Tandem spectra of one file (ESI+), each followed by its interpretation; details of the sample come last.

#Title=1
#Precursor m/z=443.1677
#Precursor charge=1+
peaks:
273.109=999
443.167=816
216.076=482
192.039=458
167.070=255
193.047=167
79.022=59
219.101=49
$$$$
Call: Formula candidates: C22H28NaO8+ (95% of fragment height). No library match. tR 147 s.

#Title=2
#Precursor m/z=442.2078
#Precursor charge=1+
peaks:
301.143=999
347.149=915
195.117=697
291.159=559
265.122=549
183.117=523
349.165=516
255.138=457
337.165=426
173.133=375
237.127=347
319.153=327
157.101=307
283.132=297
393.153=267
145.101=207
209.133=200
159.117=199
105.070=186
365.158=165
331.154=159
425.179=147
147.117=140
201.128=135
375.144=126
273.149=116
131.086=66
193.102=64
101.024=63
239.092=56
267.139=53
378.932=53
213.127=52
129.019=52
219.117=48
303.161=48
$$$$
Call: Best ion formula, uncertain: C21H32NO9+. tR 137 s.
Annotated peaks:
425.179 = C21H29O9+ (NH3 lost)
393.153 = C20H25O8+ (CH7NO lost)
375.144 = C20H23O7+ (CH9NO2 lost)
365.158 = C19H25O7+ (C2H7NO2 lost)
349.165 = C19H25O6+ (C2H7NO3 lost)
347.149 = C19H23O6+ (C2H9NO3 lost)
337.165 = C18H25O6+
331.154 = C19H23O5+
319.153 = C18H23O5+
303.161 = C18H23O4+
301.143 = C18H21O4+
291.159 = C17H23O4+
283.132 = C18H19O3+
273.149 = C17H21O3+
267.139 = C18H19O2+
265.122 = C18H17O2+
239.092 = C12H15O5+
237.127 = C17H17O+
219.117 = C17H15+
213.127 = C15H17O+
209.133 = C16H17+
201.128 = C14H17O+
195.117 = C15H15+
193.102 = C15H13+
183.117 = C14H15+
173.133 = C13H17+
159.117 = C12H15+
157.101 = C12H13+
147.117 = C11H15+
145.101 = C11H13+
131.086 = C10H11+
129.019 = C5H5O4+
105.070 = C8H9+
101.024 = C4H5O3+

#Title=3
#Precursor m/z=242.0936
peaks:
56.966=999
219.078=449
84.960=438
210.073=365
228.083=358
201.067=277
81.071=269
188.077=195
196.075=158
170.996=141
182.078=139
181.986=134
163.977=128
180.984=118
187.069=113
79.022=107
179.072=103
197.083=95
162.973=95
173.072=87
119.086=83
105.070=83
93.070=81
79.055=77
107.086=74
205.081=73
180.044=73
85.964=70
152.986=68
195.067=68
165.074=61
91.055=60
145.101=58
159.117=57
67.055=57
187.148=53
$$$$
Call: Fragments with one fitting formula: 107.086 C8H11+, 105.070 C8H9+, 93.070 C7H9+, 91.055 C7H7+, 81.071 C6H9+, 79.055 C6H7+, 67.055 C5H7+. No confident formula. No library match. tR 148 s.

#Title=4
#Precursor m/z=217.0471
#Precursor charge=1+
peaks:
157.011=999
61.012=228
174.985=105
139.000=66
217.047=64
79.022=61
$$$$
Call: Best ion formula, uncertain: C10H10NaO4+. Another ion of the same compound would help confirm this. Some main peaks are unassigned, so the spectrum may be mixed. tR 146 s.

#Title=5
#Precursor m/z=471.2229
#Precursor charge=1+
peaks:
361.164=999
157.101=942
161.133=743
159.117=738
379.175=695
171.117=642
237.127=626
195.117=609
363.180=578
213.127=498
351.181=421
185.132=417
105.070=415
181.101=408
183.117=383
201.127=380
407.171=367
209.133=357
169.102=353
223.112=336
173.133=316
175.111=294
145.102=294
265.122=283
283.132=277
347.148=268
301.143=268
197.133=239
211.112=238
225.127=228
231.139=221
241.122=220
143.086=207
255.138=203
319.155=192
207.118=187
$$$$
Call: Best ion formula, uncertain: C23H35O10+. tR 140 s.
Annotated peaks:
407.171 = C21H27O8+ (C2H8O2 lost)
379.175 = C20H27O7+ (C3H8O3 lost)
363.180 = C20H27O6+
361.164 = C20H25O6+
351.181 = C19H27O6+
319.155 = C18H23O5+
255.138 = C17H19O2+
241.122 = C16H17O2+
237.127 = C17H17O+
231.139 = C15H19O2+
225.127 = C16H17O+
223.112 = C16H15O+
213.127 = C15H17O+
211.112 = C15H15O+
209.133 = C16H17+
207.118 = C16H15+
201.127 = C14H17O+
197.133 = C15H17+
195.117 = C15H15+
185.132 = C14H17+
183.117 = C14H15+
181.101 = C14H13+
175.111 = C12H15O+
173.133 = C13H17+
171.117 = C13H15+
169.102 = C13H13+
161.133 = C12H17+
159.117 = C12H15+
157.101 = C12H13+
145.102 = C11H13+
143.086 = C11H11+
105.070 = C8H9+

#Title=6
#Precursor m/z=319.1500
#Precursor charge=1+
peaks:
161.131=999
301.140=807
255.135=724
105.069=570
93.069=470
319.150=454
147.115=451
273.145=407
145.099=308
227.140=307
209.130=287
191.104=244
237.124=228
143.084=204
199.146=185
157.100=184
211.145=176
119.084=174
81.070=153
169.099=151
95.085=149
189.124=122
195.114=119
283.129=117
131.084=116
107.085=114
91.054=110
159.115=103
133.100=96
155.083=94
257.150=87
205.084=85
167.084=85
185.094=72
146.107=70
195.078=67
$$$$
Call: Precursor loses H2O to 301.140, 2 H2O to 283.129, CH2O2 to 273.145, CH2O2 + H2O to 255.135. Formula candidates: C16H24NaO5+ (100% of fragment height). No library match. tR 151 s.

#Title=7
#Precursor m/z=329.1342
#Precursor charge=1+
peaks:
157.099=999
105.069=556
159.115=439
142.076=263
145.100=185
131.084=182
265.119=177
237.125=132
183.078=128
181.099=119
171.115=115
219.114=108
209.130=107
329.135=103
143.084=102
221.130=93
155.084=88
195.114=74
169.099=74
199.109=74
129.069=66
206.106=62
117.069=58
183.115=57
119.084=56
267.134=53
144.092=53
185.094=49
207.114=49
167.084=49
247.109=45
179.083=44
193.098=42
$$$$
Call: Precursor loses CH2O2 + H2O to 265.119, C6H10O4 to 183.078. Formula candidates: C17H22NaO5+ (100% of fragment height). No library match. tR 150 s.

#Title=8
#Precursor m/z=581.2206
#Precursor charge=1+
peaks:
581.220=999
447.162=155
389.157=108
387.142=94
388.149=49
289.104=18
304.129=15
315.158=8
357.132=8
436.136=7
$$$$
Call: Best ion formula, uncertain: C26H38NaO13+. tR 132 s.
Annotated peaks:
581.220 = C26H38NaO13+ (precursor)
447.162 = C21H28NaO9+
389.157 = C19H26NaO7+
387.142 = C19H24NaO7+
357.132 = C18H22NaO6+

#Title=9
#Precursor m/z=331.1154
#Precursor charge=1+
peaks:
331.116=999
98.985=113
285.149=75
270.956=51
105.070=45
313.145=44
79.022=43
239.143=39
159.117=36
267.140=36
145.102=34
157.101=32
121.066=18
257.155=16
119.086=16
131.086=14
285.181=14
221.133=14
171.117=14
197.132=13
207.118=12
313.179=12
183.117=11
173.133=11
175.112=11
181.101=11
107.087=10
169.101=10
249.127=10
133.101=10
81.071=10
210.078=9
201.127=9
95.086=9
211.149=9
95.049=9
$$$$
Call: Best ion formula, uncertain: C16H20NaO6+. tR 144 s.
Annotated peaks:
331.116 = C16H20NaO6+ (precursor)
183.117 = C14H15+
181.101 = C14H13+
175.112 = C12H15O+
173.133 = C13H17+
171.117 = C13H15+
169.101 = C13H13+
159.117 = C12H15+
157.101 = C12H13+
145.102 = C11H13+
133.101 = C10H13+
131.086 = C10H11+
121.066 = C8H9O+
119.086 = C9H11+
107.087 = C8H11+
105.070 = C8H9+
95.086 = C7H11+
95.049 = C6H7O+
81.071 = C6H9+

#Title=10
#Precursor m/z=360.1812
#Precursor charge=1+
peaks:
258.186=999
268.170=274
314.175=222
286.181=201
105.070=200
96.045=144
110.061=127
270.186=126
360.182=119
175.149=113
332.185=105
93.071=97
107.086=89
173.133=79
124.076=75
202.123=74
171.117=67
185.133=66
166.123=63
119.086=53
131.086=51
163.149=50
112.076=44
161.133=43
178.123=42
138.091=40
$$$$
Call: Ion C20H26NO5+, likely [M+H]+ of C20H25NO5; structure open. tR 145 s.
Annotated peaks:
360.182 = C20H26NO5+ (precursor)
332.185 = C19H26NO4+ (CO lost)
314.175 = C19H24NO3+ (CH2O2 lost)
286.181 = C18H24NO2+ (C2H2O3 lost)
270.186 = C18H24NO+ (C2H2O4 lost)
268.170 = C18H22NO+ (C2H4O4 lost)
258.186 = C17H24NO+
202.123 = C13H16NO+
185.133 = C14H17+
178.123 = C11H16NO+
175.149 = C13H19+
173.133 = C13H17+
171.117 = C13H15+
166.123 = C10H16NO+
163.149 = C12H19+
161.133 = C12H17+
138.091 = C8H12NO+
131.086 = C10H11+
124.076 = C7H10NO+
119.086 = C9H11+
112.076 = C6H10NO+
110.061 = C6H8NO+
107.086 = C8H11+
105.070 = C8H9+
96.045 = C5H6NO+
93.071 = C7H9+

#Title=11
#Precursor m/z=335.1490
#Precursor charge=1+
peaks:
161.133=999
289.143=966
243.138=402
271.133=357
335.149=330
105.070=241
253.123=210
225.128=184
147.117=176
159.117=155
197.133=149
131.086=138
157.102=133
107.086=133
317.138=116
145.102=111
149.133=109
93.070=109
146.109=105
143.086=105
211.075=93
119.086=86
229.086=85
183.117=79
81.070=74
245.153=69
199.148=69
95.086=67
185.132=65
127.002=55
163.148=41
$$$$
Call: Ion C18H23O6+, likely [M+H]+ of C18H22O6; structure open. tR 133 s.
Annotated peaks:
335.149 = C18H23O6+ (precursor)
317.138 = C18H21O5+ (H2O lost)
289.143 = C17H21O4+ (CH2O2 lost)
271.133 = C17H19O3+ (CH2O2 + H2O lost)
253.123 = C17H17O2+ (CH6O4 lost)
245.153 = C16H21O2+ (C2H2O4 lost)
243.138 = C16H19O2+ (C2H4O4 lost)
229.086 = C14H13O3+
225.128 = C16H17O+
199.148 = C15H19+
197.133 = C15H17+
185.132 = C14H17+
183.117 = C14H15+
163.148 = C12H19+
161.133 = C12H17+
159.117 = C12H15+
157.102 = C12H13+
149.133 = C11H17+
147.117 = C11H15+
145.102 = C11H13+
143.086 = C11H11+
131.086 = C10H11+
127.002 = C5H3O4+
119.086 = C9H11+
107.086 = C8H11+
105.070 = C8H9+
95.086 = C7H11+
93.070 = C7H9+
81.070 = C6H9+

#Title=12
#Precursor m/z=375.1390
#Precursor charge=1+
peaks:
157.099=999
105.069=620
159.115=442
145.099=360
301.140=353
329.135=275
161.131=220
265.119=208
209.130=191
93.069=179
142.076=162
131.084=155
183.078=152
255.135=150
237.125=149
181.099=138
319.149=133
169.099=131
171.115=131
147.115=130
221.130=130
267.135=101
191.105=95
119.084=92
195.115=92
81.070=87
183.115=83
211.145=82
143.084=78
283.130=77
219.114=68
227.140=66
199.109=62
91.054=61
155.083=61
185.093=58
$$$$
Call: Precursor loses CH2O2 to 329.135, C2H2O3 to 301.140. No confident formula. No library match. tR 150 s.

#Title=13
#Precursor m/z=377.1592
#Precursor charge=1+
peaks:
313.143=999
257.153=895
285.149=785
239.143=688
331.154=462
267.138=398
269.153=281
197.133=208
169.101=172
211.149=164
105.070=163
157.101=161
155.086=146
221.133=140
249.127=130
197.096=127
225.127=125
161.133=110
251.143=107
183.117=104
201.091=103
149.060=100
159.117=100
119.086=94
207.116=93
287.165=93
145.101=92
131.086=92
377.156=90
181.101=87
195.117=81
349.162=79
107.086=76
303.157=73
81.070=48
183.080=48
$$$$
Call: Ion C20H25O7+, likely [M+H]+ of C20H24O7; structure open. tR 149 s.
Annotated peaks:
331.154 = C19H23O5+ (CH2O2 lost)
313.143 = C19H21O4+ (CH2O2 + H2O lost)
287.165 = C18H23O3+ (C2H2O4 lost)
285.149 = C18H21O3+ (C2H4O4 lost)
269.153 = C18H21O2+
267.138 = C18H19O2+
257.153 = C17H21O2+
251.143 = C18H19O+
249.127 = C18H17O+
239.143 = C17H19O+
225.127 = C16H17O+
221.133 = C17H17+
211.149 = C16H19+
207.116 = C16H15+
201.091 = C13H13O2+
197.133 = C15H17+
197.096 = C14H13O+
195.117 = C15H15+
183.117 = C14H15+
183.080 = C13H11O+
181.101 = C14H13+
169.101 = C13H13+
161.133 = C12H17+
159.117 = C12H15+
157.101 = C12H13+
155.086 = C12H11+
149.060 = C9H9O2+
145.101 = C11H13+
131.086 = C10H11+
119.086 = C9H11+
107.086 = C8H11+
105.070 = C8H9+
81.070 = C6H9+

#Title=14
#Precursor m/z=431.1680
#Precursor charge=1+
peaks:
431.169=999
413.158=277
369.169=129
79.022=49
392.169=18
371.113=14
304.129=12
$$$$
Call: Best ion formula, uncertain: C21H28NaO8+. tR 134 s.
Annotated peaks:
431.169 = C21H28NaO8+ (precursor)
413.158 = C21H26NaO7+ (H2O lost)
371.113 = C18H20NaO7+ (C3H8O lost)
369.169 = C20H26NaO5+ (CH2O3 lost)

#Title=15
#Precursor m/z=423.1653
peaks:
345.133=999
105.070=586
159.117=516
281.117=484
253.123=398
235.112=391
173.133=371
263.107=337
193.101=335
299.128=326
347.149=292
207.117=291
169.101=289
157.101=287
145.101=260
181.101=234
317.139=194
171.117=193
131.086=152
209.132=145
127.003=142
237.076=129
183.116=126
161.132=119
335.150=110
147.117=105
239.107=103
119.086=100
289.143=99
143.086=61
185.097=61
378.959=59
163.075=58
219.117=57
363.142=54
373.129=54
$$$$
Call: Ion C21H27O9+, likely [M+H]+ of C21H26O9; structure open. tR 134 s.
Annotated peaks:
373.129 = C20H21O7+ (CH6O2 lost)
363.142 = C19H23O7+ (C2H4O2 lost)
347.149 = C19H23O6+ (C2H4O3 lost)
345.133 = C19H21O6+ (C2H6O3 lost)
335.150 = C18H23O6+ (C3H4O3 lost)
317.139 = C18H21O5+
299.128 = C18H19O4+
289.143 = C17H21O4+
281.117 = C18H17O3+
263.107 = C18H15O2+
253.123 = C17H17O2+
239.107 = C16H15O2+
237.076 = C12H13O5+
219.117 = C17H15+
209.132 = C16H17+
207.117 = C16H15+
193.101 = C15H13+
185.097 = C13H13O+
183.116 = C14H15+
181.101 = C14H13+
173.133 = C13H17+
171.117 = C13H15+
169.101 = C13H13+
163.075 = C10H11O2+
161.132 = C12H17+
159.117 = C12H15+
157.101 = C12H13+
147.117 = C11H15+
145.101 = C11H13+
143.086 = C11H11+
131.086 = C10H11+
127.003 = C5H3O4+
119.086 = C9H11+
105.070 = C8H9+

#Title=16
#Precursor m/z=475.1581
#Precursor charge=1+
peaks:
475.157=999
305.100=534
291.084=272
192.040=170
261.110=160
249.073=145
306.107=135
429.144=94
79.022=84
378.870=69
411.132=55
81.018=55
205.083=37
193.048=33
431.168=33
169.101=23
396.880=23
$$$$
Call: Formula candidates: C19H27N2O12+ (82% of fragment height). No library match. tR 135 s.

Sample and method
Organism or sample type: Tabernaemontana coffeoides
Acquired on: Q Exactive
Preparation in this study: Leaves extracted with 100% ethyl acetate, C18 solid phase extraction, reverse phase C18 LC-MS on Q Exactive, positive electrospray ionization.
Sample: method: Q Exactive, reverse phase C18, ESI positive; extract: ethyl acetate (100%); material: leaves
Data set: sdiv ecometabolomics toydataset
Accession: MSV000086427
